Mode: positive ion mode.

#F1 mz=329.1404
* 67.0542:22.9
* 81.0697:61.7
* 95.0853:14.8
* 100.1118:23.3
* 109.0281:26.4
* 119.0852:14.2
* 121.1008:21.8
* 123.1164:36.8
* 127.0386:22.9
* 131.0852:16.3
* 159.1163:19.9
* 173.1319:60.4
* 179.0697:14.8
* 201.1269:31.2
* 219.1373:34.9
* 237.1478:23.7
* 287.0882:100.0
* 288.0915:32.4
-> Fragments with one fitting formula: 173.1319 C13H17+, 159.1163 C12H15+, 131.0852 C10H11+, 127.0386 C6H7O3+, 123.1164 C9H15+, 119.0852 C9H11+, 109.0281 C6H5O2+, 100.1118 C6H14N+, 95.0853 C7H11+, 81.0697 C6H9+, 67.0542 C5H7+. No formula scored well. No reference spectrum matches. It comes off at 4.4 min.

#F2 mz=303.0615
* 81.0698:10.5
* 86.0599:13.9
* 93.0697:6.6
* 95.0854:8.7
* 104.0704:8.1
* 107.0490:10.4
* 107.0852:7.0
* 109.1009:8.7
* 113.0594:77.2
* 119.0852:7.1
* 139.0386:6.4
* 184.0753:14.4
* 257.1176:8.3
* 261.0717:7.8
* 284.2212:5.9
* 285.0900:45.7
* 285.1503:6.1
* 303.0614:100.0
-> Fragments with one fitting formula: 139.0386 C7H7O3+, 119.0852 C9H11+, 113.0594 C6H9O2+, 109.1009 C8H13+, 107.0852 C8H11+, 107.0490 C7H7O+, 95.0854 C7H11+, 93.0697 C7H9+, 86.0599 C4H8NO+, 81.0698 C6H9+. No formula scored well. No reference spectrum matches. It comes off at 4.2 min.

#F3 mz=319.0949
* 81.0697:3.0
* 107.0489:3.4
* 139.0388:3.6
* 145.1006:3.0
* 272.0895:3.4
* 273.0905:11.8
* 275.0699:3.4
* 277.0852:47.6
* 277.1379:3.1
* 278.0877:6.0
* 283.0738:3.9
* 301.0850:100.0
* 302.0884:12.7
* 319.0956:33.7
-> Likely formula C20H14O4 ([M+H]+, ion C20H15O4+). It comes off at 4.3 min.
Assigned peaks: 319.0956: C20H15O4+ (precursor); 301.0850: C20H13O3+ (H2O lost); 277.0852: C18H13O3+ (C2H2O lost); 273.0905: C19H13O2+ (CH2O2 lost)

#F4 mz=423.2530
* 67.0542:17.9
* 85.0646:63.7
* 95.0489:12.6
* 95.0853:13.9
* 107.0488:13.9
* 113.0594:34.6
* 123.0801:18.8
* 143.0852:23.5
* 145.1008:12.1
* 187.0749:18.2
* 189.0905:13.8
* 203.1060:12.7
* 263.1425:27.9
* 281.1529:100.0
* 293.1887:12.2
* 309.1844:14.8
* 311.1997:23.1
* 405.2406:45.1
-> Tentative formulas, best first: C27H35O4+, score 0.72. Assuming C27H35O4+: assigned ions: 405.2406 C27H33O3+, 311.1997 C21H27O2+, 309.1844 C21H25O2+, 293.1887 C21H25O+, 281.1529 C19H21O2+, 263.1425 C19H19O+, 203.1060 C13H15O2+, 189.0905 C12H13O2+, 187.0749 C12H11O2+, 145.1008 C11H13+, 143.0852 C11H11+, 123.0801 C8H11O+, 113.0594 C6H9O2+, 107.0488 C7H7O+, 95.0853 C7H11+, 95.0489 C6H7O+, 85.0646 C5H9O+, 67.0542 C5H7+. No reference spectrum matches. It comes off at 4.5 min.

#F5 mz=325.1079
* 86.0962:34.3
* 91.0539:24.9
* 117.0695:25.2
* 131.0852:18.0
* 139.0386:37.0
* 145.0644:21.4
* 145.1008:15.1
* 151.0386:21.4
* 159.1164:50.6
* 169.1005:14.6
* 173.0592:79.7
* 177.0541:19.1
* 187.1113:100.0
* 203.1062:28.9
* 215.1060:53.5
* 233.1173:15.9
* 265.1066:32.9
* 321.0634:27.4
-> Probably not a sample metabolite as such: calcium adduct ion, CaC12H26O5Cl+. It comes off at 4.3 min.

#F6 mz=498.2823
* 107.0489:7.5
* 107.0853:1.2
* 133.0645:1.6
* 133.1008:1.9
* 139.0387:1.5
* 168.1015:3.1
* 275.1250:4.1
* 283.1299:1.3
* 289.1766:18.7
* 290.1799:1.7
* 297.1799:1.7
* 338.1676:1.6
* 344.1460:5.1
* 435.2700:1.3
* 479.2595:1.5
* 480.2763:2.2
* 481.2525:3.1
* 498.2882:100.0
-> Fragments with one fitting formula: 139.0387 C7H7O3+, 107.0853 C8H11+, 107.0489 C7H7O+. No formula scored well. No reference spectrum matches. It comes off at 4.4 min.

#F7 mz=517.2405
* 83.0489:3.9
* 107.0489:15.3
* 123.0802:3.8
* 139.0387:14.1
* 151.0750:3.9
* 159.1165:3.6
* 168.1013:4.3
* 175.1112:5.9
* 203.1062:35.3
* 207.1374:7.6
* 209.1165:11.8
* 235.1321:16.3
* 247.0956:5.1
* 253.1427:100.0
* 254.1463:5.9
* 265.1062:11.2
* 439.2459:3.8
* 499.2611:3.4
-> Fragments with one fitting formula: 139.0387 C7H7O3+, 107.0489 C7H7O+. Tentative formulas, best first: C28H37O9+, score 0.38. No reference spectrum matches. It comes off at 4.4 min.

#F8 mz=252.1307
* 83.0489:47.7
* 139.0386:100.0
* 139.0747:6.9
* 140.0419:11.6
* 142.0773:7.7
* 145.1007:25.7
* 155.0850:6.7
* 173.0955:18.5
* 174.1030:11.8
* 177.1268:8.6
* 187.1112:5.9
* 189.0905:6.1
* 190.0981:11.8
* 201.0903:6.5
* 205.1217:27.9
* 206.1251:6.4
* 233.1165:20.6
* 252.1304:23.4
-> Fragments with one fitting formula: 83.0489 C5H7O+. No formula scored well. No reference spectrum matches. It comes off at 4.3 min.

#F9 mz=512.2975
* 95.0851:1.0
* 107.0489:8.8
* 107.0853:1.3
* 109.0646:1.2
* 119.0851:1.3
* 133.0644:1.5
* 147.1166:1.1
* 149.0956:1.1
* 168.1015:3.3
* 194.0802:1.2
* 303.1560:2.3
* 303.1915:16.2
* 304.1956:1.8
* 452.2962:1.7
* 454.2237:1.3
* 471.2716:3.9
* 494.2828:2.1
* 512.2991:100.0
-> Fragments with one fitting formula: 149.0956 C10H13O+, 119.0851 C9H11+, 109.0646 C7H9O+, 107.0853 C8H11+, 107.0489 C7H7O+, 95.0851 C7H11+. No formula scored well. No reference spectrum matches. It comes off at 4.5 min.

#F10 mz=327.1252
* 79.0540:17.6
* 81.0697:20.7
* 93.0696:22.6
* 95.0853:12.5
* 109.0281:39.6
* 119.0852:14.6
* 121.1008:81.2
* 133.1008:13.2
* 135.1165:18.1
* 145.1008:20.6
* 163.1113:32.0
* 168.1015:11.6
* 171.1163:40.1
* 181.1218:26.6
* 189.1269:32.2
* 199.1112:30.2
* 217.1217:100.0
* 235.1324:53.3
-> Tentative composition C16H23O5S+. It comes off at 4.5 min.
Assigned peaks: 235.1324: C14H19O3+ (C2H4O2S lost); 217.1217: C14H17O2+ (C2H6O3S lost); 199.1112: C14H15O+ (C2H8O4S lost); 189.1269: C13H17O+ (C3H6O4S lost); 181.1218: C11H17O2+ (C5H6O3S lost); 171.1163: C13H15+ (C3H8O5S lost); 163.1113: C11H15O+ (C5H8O4S lost); 145.1008: C11H13+ (C5H10O5S lost); 135.1165: C10H15+ (C6H8O5S lost); 119.0852: C9H11+; 109.0281: C6H5O2+; 95.0853: C7H11+; 93.0696: C7H9+; 81.0697: C6H9+; 79.0540: C6H7+

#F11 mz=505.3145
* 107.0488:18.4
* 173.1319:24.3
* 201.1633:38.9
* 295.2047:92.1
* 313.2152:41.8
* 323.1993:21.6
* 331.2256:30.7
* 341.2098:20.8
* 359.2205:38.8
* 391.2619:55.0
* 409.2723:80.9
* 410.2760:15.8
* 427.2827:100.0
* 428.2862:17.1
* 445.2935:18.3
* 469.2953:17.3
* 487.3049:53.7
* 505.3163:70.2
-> Likely formula C29H44O7 ([M+H]+, ion C29H45O7+). It comes off at 4.5 min.
Assigned peaks: 505.3163: C29H45O7+ (precursor); 487.3049: C29H43O6+ (H2O lost); 469.2953: C29H41O5+ (2 H2O lost); 445.2935: C27H41O5+ (C2H4O2 lost); 427.2827: C27H39O4+ (C2H6O3 lost); 409.2723: C27H37O3+ (C2H8O4 lost); 391.2619: C27H35O2+ (C2H10O5 lost); 359.2205: C22H31O4+ (C7H14O3 lost); 341.2098: C22H29O3+ (C7H16O4 lost); 331.2256: C21H31O3+ (C8H14O4 lost); 313.2152: C21H29O2+ (C8H16O5 lost); 295.2047: C21H27O+; 201.1633: C15H21+; 173.1319: C13H17+; 107.0488: C7H7O+

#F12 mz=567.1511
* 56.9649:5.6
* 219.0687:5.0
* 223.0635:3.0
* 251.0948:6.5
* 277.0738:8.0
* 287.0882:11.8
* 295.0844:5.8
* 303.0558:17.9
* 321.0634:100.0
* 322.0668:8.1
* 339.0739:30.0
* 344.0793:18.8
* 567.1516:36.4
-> Tentative formulas, best first: C26H33O10P2+, score 0.09. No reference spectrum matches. It comes off at 4.3 min.

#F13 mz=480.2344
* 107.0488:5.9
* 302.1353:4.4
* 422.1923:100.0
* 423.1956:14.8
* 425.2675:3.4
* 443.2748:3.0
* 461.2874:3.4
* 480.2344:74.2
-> Likely formula C26H35NO6 ([M+Na]+, ion C26H35NNaO6+). It comes off at 4.2 min.
Assigned peaks: 480.2344: C26H35NNaO6+ (precursor); 422.1923: C23H29NNaO5+ (C3H6O lost); 302.1353: C15H21NNaO4+ (C11H14O2 lost); 107.0488: C7H7O+

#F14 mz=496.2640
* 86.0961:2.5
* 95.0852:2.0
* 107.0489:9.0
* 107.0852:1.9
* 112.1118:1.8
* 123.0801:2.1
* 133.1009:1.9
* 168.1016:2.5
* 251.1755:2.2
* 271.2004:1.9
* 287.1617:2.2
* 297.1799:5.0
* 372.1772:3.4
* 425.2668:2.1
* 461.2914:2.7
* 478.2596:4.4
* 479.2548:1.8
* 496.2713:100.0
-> Fragments with one fitting formula: 168.1016 C9H14NO2+, 123.0801 C8H11O+, 112.1118 C7H14N+, 107.0852 C8H11+, 107.0489 C7H7O+, 95.0852 C7H11+, 86.0961 C5H12N+. Possible markers: 86.0961 (leucine or isoleucine immonium). No formula scored well. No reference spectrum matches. It comes off at 4.4 min.

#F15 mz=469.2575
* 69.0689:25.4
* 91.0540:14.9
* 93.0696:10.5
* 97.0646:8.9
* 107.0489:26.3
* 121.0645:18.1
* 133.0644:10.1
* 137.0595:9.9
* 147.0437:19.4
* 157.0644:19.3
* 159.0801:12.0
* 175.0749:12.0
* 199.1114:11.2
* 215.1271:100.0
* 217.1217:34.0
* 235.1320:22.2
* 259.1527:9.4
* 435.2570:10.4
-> Tentative composition C28H37O6+. It comes off at 4.2 min.
Assigned peaks: 259.1527: C13H23O5+; 235.1320: C14H19O3+; 217.1217: C14H17O2+; 215.1271: C11H19O4+; 199.1114: C14H15O+; 175.0749: C11H11O2+; 159.0801: C11H11O+; 157.0644: C11H9O+; 147.0437: C9H7O2+; 137.0595: C8H9O2+; 133.0644: C9H9O+; 121.0645: C8H9O+; 107.0489: C7H7O+; 97.0646: C6H9O+; 93.0696: C7H9+; 91.0540: C7H7+; 69.0689: C5H9+

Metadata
Sample origin: Alternaria
Instrument: Q Exactive
Study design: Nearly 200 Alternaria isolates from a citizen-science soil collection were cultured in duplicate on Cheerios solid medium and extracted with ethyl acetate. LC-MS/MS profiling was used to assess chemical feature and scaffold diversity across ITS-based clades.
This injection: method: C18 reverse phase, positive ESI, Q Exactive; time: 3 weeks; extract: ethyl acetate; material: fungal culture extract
Study: Chemical and Genetic Fungal Diversity
Tags: LCMS, ALTERNARIA
